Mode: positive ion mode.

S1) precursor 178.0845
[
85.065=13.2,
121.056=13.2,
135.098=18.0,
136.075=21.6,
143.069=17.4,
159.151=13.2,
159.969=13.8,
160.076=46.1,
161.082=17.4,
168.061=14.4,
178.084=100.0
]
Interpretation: Composition C10H12NO2+; not identified further. This scan alone may not settle the call. (p = 0.93). It comes off at 128 s.
Assigned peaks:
- m/z 178.084 C10H12NO2+ (precursor)
- m/z 160.076 C10H10NO+ loss of H2O
- m/z 136.075 C8H10NO+ loss of C2H2O
- m/z 85.065 C5H9O+ loss of C5H3NO
Chance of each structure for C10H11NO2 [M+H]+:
- 5-Hydroxytryptophol, OCCc1c[nH]c2ccc(O)cc12, p=30%
- 2-methyl-2-oxido-3,4-dihydroisoquinolin-2-ium-1-one, C[N+]1([O-])CCc2ccccc2C1=O, p=8%
- C=C(C)C(O)=c1cc[nH]c(=O)c1=C, p=5%
- not listed, p=57%

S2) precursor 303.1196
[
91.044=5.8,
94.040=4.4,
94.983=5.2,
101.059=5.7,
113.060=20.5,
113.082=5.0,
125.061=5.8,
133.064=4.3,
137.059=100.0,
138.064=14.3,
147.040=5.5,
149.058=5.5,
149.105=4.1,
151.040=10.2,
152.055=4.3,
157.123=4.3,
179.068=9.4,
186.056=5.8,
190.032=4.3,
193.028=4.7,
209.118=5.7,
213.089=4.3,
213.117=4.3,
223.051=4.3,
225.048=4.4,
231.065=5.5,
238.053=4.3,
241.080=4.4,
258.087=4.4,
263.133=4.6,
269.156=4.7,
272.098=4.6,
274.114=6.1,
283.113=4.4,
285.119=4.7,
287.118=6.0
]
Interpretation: Composition C17H19O5+; not identified further. This scan alone may not settle the call. (p = 0.92). It comes off at 131 s.
Assigned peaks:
- m/z 231.065 C13H11O4+ loss of C4H8O
- m/z 213.089 C14H13O2+ loss of C3H6O3
- m/z 151.040 C8H7O3+
- m/z 137.059 C8H9O2+
- m/z 133.064 C9H9O+
- m/z 125.061 C7H9O2+
- m/z 113.060 C6H9O2+
- m/z 101.059 C5H9O2+

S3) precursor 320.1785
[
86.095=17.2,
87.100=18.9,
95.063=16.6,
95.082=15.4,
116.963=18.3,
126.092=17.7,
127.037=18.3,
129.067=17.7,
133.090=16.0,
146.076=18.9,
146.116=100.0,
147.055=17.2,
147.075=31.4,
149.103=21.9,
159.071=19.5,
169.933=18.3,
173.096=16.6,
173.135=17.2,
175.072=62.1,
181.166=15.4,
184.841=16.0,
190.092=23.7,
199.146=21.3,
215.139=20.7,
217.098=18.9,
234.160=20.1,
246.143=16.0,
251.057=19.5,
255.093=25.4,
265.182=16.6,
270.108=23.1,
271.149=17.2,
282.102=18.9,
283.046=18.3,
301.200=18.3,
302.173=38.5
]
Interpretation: Best ion formula, uncertain: C13H26N3O6+. This scan alone may not settle the call. It comes off at 131 s.

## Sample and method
Organism: Homo sapiens
MS platform: maXis
Material: skin swab, lower back
Clinical group: healthy
Method: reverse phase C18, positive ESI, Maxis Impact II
Time: Week 3
Dataset: Lululemon clothes study
